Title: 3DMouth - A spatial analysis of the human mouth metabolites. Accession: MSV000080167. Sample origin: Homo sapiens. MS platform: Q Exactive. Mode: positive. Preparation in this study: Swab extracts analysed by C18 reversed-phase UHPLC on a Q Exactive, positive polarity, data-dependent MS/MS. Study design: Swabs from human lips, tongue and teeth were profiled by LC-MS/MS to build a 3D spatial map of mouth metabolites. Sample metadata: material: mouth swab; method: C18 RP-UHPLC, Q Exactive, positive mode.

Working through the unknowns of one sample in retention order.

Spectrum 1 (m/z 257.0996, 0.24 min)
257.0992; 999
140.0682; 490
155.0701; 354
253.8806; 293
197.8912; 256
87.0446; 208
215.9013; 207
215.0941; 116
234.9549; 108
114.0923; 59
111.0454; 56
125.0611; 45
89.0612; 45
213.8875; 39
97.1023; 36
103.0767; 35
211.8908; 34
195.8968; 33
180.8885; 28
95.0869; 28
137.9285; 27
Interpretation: Ion formula C10H18NaO6+; adduct and structure open. This ion alone may not settle the call.

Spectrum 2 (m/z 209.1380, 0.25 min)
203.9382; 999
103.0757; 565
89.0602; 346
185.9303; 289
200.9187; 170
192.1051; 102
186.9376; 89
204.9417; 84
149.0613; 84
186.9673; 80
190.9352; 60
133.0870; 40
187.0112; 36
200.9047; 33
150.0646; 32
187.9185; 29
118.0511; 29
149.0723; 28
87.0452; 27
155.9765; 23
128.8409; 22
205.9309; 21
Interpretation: Ion formula C9H21O5+; adduct and structure open. Much of the strong signal is not assigned to this ion.

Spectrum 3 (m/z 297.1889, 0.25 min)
103.0758; 999 <C5H11O2+>
89.0602; 824 <C4H9O2+>
133.0876; 417
253.1640; 410 <C11H25O6+>
147.1037; 241
87.0454; 218 <C4H7O2+>
275.8670; 77
245.8918; 67
275.8957; 63
196.9377; 63
163.9831; 59
172.9171; 56
95.0875; 54
Interpretation: Likely formula C13H28O7 ([M+H]+, ion C13H29O7+). A better scan would help confirm this.
Possible structures for C13H28O7 [M+H]+ (probability): hexaethylene glycol monomethyl ether, COCCOCCOCCOCCOCCOCCO 0.38; other 0.62

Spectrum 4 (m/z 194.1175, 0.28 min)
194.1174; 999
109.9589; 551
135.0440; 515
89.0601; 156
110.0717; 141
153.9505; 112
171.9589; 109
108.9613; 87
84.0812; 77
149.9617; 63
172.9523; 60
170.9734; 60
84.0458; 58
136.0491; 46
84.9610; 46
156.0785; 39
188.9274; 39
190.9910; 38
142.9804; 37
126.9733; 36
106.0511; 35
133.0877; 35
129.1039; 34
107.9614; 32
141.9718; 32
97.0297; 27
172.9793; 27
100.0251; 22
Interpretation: Ion formula probably C11H16NO2+.

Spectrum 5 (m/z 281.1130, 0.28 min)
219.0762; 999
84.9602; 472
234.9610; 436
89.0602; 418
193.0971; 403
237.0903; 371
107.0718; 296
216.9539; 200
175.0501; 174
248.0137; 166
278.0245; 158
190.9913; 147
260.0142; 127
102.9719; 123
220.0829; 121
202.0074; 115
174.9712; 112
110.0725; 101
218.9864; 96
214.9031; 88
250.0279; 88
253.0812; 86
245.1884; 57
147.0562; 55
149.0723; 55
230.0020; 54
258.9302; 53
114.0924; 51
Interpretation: Ion formula probably C13H17N2O5+. A better scan would help confirm this.

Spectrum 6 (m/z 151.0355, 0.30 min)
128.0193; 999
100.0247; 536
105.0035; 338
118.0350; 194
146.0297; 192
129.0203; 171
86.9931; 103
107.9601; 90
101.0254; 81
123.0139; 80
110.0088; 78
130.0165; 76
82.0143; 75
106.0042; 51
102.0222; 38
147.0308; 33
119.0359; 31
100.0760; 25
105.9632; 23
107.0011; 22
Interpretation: Reads as magnesium adduct ion (MgC5H7N2O2+).

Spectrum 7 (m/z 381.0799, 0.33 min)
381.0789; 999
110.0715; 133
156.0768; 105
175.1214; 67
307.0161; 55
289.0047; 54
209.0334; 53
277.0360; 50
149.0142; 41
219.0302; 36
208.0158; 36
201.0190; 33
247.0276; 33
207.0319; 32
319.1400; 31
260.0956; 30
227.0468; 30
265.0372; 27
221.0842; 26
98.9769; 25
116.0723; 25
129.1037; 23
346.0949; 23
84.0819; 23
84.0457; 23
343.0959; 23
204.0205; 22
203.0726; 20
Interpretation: Mass differences fit C6H12O6 to 201.0190. Fragments with one fitting formula: 129.1037 C6H13N2O+, 84.0819 C5H10N+, 84.0457 C4H6NO+.

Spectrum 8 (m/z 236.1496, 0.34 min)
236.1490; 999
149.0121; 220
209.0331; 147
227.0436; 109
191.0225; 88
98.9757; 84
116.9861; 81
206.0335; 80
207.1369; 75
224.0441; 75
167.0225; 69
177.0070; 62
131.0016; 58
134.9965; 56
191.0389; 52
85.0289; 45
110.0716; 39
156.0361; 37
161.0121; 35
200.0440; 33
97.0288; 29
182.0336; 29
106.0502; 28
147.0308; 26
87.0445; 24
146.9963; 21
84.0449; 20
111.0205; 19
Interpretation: Fragments with one fitting formula: 106.0502 C3H8NO3+, 87.0445 C4H7O2+.

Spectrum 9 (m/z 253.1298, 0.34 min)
110.0715; 999 <C5H8N3+>
235.1188; 505 <C11H15N4O2+>
156.0767; 232 <C6H10N3O2+>
161.0294; 140
116.0708; 105 <C5H10NO2+>
253.1296; 88 <C11H17N4O3+ precursor>
236.1216; 80
204.0178; 66
111.0749; 61
138.0662; 46 <C6H8N3O+>
162.0308; 29
83.0609; 28
158.0124; 25
93.0452; 24
166.0611; 24
133.0346; 23
123.0554; 22
195.1127; 22
186.0071; 22
207.0712; 21
Interpretation: [M+H]+ of C11H16N4O3; a weak lead is Histidylproline, NC(Cc1c[nH]cn1)C(=O)N1CCCC1C(=O)O or something close to it. Class: Carboxylic acids and derivatives.
Possible structures for C11H16N4O3 [M+H]+ (probability): Histidylproline, NC(Cc1c[nH]cn1)C(=O)N1CCCC1C(=O)O 0.52; Pro-His, O=C(O)C(Cc1cnc[nH]1)NC(=O)C1CCCN1 0.03; other 0.45

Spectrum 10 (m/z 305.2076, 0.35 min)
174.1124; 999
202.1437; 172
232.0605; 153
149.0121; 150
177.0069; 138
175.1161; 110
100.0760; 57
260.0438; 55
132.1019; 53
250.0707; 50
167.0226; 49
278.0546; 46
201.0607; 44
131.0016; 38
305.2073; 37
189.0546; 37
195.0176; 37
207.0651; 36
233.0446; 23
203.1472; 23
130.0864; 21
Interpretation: Formula candidates: C14H29N2O5+ (score 0.31, explains 46%).

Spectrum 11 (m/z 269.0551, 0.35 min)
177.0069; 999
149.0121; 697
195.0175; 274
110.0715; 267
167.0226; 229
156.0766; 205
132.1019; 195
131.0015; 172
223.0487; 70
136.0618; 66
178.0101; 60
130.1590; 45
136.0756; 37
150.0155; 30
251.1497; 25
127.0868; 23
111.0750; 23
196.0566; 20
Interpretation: Likely metal adduct ion.

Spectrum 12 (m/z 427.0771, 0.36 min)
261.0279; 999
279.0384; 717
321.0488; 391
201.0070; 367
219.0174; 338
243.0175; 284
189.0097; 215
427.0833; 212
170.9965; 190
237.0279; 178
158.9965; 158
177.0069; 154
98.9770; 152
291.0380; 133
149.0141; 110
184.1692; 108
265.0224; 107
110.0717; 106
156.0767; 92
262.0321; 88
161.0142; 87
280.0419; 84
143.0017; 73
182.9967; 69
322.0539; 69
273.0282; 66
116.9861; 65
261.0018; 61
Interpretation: Formula candidates: C12H21N4O9P2+ (score 0.09, explains 100%).

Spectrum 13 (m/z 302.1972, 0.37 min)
302.1959; 999 <C15H28NO5+ precursor>
102.0917; 797 <C5H12NO+>
202.1074; 395 <C9H16NO4+>
123.1170; 245 <C9H15+>
204.0178; 230
175.1189; 220
116.0709; 189 <C5H10NO2+>
174.1124; 172 <C8H16NO3+>
110.0716; 145
173.0945; 125
156.0767; 124
84.0813; 111 <C5H10N+>
145.0496; 106 <C6H9O4+>
162.0762; 103 <C6H12NO4+>
130.0516; 96
186.0075; 90
139.0502; 88
222.0318; 80
276.0392; 79
149.0123; 76
84.0450; 76 <C4H6NO+>
228.9790; 73
228.9420; 62
193.0050; 62
128.0709; 61 <C6H10NO2+>
81.0705; 59 <C6H9+>
286.1550; 58
129.1022; 54
Interpretation: Ion formula probably C15H28NO5+. A better scan would help confirm this.

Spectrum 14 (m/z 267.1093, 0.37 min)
177.0070; 999
149.0121; 660
110.0715; 580 <C5H8N3+>
156.0767; 355 <C6H10N3O2+>
249.0979; 321 <C11H13N4O3+>
136.0617; 314 <C4H10NO4+>
195.0175; 290
221.1031; 287 <C10H13N4O2+>
167.0226; 230 <C7H5NO4+•>
131.0015; 165
176.0817; 159 <C9H10N3O+>
267.1109; 136 <C11H15N4O4+ precursor>
130.1591; 131
84.0449; 87 <C4H6NO+>
223.0486; 64
250.1012; 55
166.0611; 53 <C7H8N3O2+>
136.0753; 48 <C8H10NO+>
186.0465; 46
204.0763; 44 <C10H10N3O2+>
222.1063; 37
239.0438; 36
137.0459; 34
95.0608; 33
106.0501; 32
85.0289; 27
221.0333; 26
251.1499; 25
Interpretation: [M+H]+ of C11H14N4O4; a weak lead is O=C1CCC(C(=O)NC(Cc2cnc[nH]2)C(=O)O)N1 or something close to it. Class: Carboxylic acids and derivatives.
Possible structures for C11H14N4O4 [M+H]+ (probability): O=C1CCC(C(=O)NC(Cc2cnc[nH]2)C(=O)O)N1 0.36; other 0.64

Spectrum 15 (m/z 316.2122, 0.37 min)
316.2116; 999 <C16H30NO5+ precursor>
216.1228; 915 <C10H18NO4+>
159.0651; 246 <C7H11O4+>
176.0916; 227 <C7H14NO4+>
137.0458; 161 <C4H9O5+>
102.0916; 147 <C5H12NO+>
213.0022; 142
217.1264; 132
190.1004; 109
84.0813; 107 <C5H10N+>
84.0449; 87 <C4H6NO+>
214.9660; 84
129.1023; 70
110.0717; 67
123.1185; 66
158.1177; 66 <C8H16NO2+>
272.0644; 64
144.1017; 64 <C7H14NO2+>
86.0979; 61 <C5H12N+>
172.9525; 60
85.0662; 59 <C5H9O+>
115.0390; 52 <C5H7O3+>
130.0515; 51
149.0121; 51
182.0839; 50
114.0929; 47 <C6H12NO+>
136.0775; 46
116.0722; 46
Interpretation: Likely formula C16H29NO5 ([M+H]+, ion C16H30NO5+).
Possible structures for C16H29NO5 [M+H]+ (probability): COC(=O)CCC(=O)OCCN1C(C)(C)CC(O)CC1(C)C 0.38; C=C(CC(=O)OC)OOCCN1C(C)(C)CC(O)CC1(C)C 0.24; COC(=O)CCC(=O)OCCN1C(C)(C)CCC(O)C1(C)C 0.03; other 0.35

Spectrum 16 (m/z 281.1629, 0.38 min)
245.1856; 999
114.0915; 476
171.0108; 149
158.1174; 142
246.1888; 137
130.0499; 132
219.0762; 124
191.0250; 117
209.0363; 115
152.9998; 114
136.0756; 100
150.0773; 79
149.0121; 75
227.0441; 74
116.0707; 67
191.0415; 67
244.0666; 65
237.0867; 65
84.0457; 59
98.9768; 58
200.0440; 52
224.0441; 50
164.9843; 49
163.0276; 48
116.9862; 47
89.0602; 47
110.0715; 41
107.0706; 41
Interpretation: Mass differences fit HCl to 245.1856. Fragments with one fitting formula: 130.0499 C5H8NO3+, 116.0707 C5H10NO2+, 84.0457 C4H6NO+.

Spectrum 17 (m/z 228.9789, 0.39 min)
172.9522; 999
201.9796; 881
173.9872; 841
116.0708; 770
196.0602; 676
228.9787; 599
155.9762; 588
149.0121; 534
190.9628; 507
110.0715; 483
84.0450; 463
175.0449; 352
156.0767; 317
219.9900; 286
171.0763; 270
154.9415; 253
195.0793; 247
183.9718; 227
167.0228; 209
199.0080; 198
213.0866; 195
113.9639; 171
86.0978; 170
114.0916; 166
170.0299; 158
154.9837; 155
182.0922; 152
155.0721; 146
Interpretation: Likely inorganic or metal-containing ion. A better scan would help confirm this.

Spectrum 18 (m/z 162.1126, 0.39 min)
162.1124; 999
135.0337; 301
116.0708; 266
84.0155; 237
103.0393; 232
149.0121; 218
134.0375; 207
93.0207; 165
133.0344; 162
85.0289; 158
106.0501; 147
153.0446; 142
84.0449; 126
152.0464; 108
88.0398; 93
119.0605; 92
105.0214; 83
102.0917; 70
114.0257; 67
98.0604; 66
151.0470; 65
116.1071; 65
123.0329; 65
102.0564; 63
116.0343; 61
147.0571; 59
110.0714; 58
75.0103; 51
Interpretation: Ion formula probably C7H16NO3+.

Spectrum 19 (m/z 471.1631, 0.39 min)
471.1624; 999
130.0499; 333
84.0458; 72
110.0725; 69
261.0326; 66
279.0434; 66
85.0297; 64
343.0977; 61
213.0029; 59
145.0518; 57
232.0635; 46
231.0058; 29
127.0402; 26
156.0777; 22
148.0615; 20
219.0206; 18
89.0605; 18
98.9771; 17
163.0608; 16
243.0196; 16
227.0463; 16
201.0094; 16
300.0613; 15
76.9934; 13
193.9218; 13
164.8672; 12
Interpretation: Ion formula probably C20H32KO10+. This ion alone may not settle the call.
